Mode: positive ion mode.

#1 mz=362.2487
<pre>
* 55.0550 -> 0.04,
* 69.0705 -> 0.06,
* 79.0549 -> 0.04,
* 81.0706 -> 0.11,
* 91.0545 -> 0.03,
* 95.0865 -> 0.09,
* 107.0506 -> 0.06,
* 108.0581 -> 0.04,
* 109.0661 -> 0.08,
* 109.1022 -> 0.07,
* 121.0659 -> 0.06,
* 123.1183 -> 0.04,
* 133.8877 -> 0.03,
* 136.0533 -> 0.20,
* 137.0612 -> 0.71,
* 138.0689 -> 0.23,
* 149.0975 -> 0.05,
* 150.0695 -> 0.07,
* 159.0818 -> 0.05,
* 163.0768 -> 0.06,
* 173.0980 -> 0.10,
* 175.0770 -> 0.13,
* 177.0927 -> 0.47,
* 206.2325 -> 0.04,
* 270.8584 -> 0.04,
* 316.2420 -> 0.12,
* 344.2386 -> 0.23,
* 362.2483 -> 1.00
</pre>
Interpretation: Neutral losses: H2O to 344.2386, CH2O2 to 316.2420. Small ions: 109.1022 C8H13+, 95.0865 C7H11+, 81.0706 C6H9+. Candidate ion formulas, none certain: C19H37ClNO3+ (score 0.08, explains 100%). Observed at 7.5 min.

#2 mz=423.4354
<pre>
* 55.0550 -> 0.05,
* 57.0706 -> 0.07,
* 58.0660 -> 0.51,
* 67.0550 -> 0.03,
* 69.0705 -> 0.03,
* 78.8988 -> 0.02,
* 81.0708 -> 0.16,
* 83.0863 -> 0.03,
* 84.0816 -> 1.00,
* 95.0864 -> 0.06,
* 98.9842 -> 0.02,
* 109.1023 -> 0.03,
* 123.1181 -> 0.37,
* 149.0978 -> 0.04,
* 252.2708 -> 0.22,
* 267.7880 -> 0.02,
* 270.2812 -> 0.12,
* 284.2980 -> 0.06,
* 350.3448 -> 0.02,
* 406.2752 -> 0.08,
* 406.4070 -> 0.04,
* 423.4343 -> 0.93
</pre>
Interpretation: Tentatively N-(2,2,6,6-tetramethylpiperidin-4-yl)octadecanamide, CCCCCCCCCCCCCCCCCC(=O)NC1CC(C)(C)NC(C)(C)C1 or a related isomer (C27H54N2O, [M+H]+). Class: Fatty Acyls. A better scan would help confirm this. Observed at 7.5 min.
Candidates for C27H54N2O [M+H]+, with the chance of each: N-(2,2,6,6-tetramethylpiperidin-4-yl)octadecanamide, CCCCCCCCCCCCCCCCCC(=O)NC1CC(C)(C)NC(C)(C)C1: 0.66; none of these: 0.34

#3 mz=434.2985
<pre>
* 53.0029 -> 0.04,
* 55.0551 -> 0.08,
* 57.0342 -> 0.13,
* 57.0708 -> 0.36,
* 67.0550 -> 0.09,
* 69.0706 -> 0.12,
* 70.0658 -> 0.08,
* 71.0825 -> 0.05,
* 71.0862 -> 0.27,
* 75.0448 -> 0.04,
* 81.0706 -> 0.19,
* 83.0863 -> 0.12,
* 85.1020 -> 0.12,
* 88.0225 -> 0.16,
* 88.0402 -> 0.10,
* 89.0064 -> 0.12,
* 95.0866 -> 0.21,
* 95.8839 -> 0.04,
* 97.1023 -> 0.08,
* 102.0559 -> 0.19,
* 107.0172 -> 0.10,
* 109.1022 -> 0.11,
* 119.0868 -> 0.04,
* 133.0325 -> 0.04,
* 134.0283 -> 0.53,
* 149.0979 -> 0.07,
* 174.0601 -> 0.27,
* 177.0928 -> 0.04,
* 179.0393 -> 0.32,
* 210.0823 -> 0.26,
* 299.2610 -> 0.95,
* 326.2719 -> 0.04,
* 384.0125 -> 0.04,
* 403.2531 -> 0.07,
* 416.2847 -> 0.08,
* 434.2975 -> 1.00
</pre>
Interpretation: Likely formula C22H43NO5S ([M+H]+, ion C22H44NO5S+). Class: Carboxylic acids and derivatives. Observed at 7.5 min.

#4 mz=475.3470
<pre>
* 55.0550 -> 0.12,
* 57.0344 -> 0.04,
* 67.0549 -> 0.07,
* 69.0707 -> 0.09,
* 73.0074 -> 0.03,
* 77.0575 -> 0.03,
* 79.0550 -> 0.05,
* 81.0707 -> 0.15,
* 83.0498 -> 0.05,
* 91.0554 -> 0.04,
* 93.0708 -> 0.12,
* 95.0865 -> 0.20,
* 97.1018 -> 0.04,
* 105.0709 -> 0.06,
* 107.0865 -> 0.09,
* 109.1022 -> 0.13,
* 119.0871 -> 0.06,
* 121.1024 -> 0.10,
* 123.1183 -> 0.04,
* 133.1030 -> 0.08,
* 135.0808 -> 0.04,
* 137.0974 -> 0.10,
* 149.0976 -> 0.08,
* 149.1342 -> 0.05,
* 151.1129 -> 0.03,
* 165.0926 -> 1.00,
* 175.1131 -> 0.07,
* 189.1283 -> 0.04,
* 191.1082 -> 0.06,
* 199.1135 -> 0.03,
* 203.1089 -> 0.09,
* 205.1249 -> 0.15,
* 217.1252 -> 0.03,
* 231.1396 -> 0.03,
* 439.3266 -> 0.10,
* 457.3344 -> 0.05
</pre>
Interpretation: Neutral losses: 2 H2O to 439.3266. Ion formula probably C29H47O5+. Another ion of the same compound would help confirm this. Observed at 7.5 min.

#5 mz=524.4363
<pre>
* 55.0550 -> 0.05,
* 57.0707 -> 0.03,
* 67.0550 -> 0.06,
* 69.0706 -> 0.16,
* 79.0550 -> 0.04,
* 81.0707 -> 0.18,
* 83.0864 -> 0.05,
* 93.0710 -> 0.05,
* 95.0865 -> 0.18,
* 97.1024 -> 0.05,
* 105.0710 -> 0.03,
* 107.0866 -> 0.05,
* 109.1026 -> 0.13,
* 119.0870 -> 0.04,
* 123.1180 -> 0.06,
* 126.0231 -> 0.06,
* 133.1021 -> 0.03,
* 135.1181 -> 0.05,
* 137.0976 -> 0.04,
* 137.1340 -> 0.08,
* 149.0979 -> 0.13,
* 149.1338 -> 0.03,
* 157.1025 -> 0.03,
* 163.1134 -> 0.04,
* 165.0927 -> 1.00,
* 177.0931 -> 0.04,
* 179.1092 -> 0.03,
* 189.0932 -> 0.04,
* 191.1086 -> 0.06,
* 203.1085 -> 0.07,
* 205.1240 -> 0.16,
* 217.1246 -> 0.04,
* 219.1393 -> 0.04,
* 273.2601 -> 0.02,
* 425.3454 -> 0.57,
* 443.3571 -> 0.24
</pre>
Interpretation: Ion formula probably C31H58NO5+. A better scan would help confirm this. Observed at 7.6 min.

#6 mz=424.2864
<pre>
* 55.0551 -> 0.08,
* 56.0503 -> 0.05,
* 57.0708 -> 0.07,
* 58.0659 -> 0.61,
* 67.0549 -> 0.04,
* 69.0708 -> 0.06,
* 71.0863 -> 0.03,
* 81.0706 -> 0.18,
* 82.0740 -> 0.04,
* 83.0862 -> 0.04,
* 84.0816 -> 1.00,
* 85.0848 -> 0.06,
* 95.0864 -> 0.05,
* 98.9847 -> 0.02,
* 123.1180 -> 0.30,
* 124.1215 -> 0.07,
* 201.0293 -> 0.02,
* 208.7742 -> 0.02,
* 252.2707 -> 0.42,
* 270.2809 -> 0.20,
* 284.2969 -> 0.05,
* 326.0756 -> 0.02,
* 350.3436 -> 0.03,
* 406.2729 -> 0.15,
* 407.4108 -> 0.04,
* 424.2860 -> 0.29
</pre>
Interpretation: Neutral losses: H2O to 406.2729. A weak lead: LPE O-15:1, C20H42NO6P, [M+H]+. A better scan would help confirm this. Observed at 7.5 min.

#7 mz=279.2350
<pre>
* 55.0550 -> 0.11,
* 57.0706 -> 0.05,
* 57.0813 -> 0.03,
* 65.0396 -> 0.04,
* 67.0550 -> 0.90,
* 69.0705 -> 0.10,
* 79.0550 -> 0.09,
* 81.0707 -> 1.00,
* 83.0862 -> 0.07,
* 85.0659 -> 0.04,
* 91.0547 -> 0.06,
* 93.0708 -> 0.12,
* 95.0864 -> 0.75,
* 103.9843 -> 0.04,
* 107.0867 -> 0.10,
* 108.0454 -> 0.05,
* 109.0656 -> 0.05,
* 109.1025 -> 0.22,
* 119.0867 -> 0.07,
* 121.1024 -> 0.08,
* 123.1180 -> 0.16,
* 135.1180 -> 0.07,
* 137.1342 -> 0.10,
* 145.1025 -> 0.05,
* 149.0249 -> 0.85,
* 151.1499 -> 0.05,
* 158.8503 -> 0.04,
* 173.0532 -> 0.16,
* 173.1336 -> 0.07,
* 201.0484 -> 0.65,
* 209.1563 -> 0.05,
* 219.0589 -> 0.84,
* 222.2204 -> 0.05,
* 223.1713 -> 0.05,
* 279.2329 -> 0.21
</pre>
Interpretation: Ion formula C18H31O2+; adduct and structure open. Class: Fatty Acyls. A better scan would help confirm this. Observed at 7.5 min.

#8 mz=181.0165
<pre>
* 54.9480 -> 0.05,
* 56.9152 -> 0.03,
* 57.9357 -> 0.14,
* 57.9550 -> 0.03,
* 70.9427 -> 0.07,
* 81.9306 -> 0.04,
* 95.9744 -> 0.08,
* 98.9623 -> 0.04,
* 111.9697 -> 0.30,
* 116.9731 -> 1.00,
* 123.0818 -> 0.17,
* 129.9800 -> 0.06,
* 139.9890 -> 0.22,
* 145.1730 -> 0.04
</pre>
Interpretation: Likely inorganic or metal-containing ion. Observed at 7.5 min.

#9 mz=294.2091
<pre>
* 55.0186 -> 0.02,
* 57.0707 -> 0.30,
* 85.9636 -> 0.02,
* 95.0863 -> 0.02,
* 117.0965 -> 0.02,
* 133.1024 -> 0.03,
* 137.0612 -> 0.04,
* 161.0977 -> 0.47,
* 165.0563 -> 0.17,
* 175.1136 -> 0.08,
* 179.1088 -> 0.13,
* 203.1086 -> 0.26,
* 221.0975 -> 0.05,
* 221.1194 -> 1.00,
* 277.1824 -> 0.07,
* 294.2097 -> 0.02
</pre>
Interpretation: Ion formula C17H28NO3+; adduct and structure open. A better scan would help confirm this. Observed at 7.5 min.

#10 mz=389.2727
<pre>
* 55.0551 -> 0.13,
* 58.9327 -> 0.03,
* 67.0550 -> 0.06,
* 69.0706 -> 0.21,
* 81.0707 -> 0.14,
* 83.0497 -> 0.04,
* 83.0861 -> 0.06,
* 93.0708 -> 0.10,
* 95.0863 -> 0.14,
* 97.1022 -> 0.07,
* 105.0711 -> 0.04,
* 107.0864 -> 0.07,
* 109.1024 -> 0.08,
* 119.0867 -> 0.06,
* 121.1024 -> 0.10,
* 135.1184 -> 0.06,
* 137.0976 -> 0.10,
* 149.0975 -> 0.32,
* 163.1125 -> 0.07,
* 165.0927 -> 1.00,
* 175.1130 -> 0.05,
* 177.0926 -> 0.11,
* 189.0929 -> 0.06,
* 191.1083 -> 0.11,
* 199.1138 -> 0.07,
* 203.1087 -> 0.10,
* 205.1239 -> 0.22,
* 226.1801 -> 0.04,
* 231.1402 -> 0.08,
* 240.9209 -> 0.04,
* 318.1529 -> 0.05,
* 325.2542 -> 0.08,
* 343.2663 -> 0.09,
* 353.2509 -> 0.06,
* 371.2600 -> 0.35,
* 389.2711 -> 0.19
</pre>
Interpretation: Neutral losses: H2O to 371.2600. Ion formula C24H37O4+; adduct and structure open. A better scan would help confirm this. Observed at 7.5 min.

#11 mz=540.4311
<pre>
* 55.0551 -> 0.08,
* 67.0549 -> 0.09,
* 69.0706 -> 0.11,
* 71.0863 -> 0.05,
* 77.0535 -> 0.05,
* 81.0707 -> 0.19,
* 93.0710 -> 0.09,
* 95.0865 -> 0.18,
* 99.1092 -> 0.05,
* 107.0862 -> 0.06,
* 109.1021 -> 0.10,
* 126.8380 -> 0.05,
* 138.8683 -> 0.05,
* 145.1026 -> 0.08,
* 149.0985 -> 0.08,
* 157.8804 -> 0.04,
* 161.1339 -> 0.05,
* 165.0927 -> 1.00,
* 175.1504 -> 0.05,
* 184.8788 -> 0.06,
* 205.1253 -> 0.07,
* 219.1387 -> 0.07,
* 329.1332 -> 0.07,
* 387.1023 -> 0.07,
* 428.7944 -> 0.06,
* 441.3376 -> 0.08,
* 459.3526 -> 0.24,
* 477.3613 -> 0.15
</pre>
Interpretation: Ion formula C31H58NO6+; adduct and structure open. A better scan would help confirm this. Observed at 7.6 min.

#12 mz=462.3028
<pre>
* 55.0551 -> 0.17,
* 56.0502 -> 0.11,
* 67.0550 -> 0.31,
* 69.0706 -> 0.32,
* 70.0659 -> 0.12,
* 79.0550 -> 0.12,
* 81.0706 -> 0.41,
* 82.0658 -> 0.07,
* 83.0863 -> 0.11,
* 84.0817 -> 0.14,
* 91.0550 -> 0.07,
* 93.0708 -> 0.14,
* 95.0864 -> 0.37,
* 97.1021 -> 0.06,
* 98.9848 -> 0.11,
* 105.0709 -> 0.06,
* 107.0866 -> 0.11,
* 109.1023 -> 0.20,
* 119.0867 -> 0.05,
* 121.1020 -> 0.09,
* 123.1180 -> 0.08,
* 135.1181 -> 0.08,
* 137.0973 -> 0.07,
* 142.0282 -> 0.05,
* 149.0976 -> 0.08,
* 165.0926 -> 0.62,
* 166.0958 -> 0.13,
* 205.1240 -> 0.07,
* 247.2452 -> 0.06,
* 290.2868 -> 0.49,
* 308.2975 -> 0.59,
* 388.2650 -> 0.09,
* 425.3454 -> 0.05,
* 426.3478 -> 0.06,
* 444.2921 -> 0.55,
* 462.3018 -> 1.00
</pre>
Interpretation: Neutral losses: H2O to 444.2921. Small ions: 95.0864 C7H11+, 81.0706 C6H9+, 69.0706 C5H9+. Candidate ion formulas, none certain: C30H40NO3+ (score 0.63, explains 93%); C23H45NO6P+ (score 0.34, explains 96%). Observed at 7.6 min.

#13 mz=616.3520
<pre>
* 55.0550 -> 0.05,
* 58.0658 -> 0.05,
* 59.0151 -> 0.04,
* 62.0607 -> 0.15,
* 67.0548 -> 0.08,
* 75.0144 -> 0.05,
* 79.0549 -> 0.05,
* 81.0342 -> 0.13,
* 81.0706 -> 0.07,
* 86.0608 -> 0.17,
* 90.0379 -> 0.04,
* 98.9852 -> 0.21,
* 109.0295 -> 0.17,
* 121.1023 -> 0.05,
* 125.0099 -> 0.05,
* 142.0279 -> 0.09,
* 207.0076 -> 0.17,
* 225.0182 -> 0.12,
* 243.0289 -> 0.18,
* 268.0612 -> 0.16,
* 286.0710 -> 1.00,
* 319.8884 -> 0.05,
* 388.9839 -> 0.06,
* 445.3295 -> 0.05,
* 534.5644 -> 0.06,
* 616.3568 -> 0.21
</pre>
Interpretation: Likely formula C27H54NO12P ([M+H]+, ion C27H55NO12P+). Observed at 7.6 min.
Candidates for C27H54NO12P [M+H]+, with the chance of each: CCCCCCCCCCCCCCCC(=O)OCC(O)COC1OC(COP(=O)(O)OCCN)C(O)C(O)C1O (in silico): 0.17; none of these: 0.83

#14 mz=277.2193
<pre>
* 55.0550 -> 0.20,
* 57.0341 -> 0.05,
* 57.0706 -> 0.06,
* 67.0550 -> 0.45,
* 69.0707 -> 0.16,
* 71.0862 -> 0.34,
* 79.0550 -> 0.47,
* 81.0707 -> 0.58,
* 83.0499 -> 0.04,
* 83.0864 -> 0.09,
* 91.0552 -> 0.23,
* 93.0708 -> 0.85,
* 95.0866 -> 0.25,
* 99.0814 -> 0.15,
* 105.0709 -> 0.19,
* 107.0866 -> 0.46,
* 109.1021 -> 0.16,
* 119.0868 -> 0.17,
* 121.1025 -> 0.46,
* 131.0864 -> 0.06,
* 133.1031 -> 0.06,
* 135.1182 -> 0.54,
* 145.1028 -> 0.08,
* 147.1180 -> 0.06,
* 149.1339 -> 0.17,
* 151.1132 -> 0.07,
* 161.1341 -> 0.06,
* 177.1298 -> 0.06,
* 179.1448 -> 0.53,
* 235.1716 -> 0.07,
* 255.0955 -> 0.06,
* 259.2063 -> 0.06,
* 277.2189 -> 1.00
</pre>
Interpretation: Ion formula probably C18H29O2+. Observed at 7.5 min.

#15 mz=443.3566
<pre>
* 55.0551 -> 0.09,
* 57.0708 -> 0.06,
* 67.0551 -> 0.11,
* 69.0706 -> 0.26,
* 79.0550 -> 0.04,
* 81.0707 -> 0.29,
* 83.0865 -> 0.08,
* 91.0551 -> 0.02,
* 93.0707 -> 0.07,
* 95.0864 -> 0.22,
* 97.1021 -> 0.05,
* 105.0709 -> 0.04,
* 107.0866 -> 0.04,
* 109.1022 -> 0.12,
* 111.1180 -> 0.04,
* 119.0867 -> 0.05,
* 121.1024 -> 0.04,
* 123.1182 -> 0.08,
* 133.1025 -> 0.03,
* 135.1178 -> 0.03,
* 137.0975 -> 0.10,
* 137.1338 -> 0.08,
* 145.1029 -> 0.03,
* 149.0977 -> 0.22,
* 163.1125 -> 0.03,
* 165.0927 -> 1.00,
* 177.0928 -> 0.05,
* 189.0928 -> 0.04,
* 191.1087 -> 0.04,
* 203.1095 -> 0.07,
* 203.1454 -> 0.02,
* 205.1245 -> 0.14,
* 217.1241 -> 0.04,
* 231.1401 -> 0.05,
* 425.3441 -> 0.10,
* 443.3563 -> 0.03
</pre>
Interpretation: Ion formula C29H47O3+; adduct and structure open. Class: Prenol lipids. A better scan would help confirm this. Observed at 7.6 min.

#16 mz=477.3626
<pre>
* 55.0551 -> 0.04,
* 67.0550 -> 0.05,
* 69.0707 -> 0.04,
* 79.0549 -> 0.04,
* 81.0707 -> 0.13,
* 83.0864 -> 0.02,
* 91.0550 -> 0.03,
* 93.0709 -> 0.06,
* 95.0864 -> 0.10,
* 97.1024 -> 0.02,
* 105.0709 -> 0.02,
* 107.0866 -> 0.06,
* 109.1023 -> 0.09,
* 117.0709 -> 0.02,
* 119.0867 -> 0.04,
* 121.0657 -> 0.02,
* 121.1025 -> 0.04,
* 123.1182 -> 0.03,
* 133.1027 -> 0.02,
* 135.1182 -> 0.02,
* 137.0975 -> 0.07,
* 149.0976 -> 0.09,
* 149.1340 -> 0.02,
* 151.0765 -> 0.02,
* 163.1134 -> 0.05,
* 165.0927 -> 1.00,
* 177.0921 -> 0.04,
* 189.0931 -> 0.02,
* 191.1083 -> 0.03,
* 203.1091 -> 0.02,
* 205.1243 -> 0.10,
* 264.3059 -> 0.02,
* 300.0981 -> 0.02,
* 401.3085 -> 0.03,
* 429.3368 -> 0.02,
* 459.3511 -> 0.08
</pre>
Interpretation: Likely formula C29H48O5 ([M+H]+, ion C29H49O5+). Class: Prenol lipids. A better scan would help confirm this. Observed at 7.6 min.
Candidates for C29H48O5 [M+H]+, with the chance of each: CC1=C(C)C(=O)C(CCC(C)(O)CCCC(C)CCCC(C)CCCC(C)C(=O)O)=C(C)C1=O: 0.15; Cc1c(C)c2c(c(C)c1O)CCC(C)(CCCC(C)CCCC(C)(O)CCCC(C)C(=O)O)O2 (in silico): 0.10; none of these: 0.75

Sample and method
Source: Mus musculus
Acquired on: Q Exactive
Data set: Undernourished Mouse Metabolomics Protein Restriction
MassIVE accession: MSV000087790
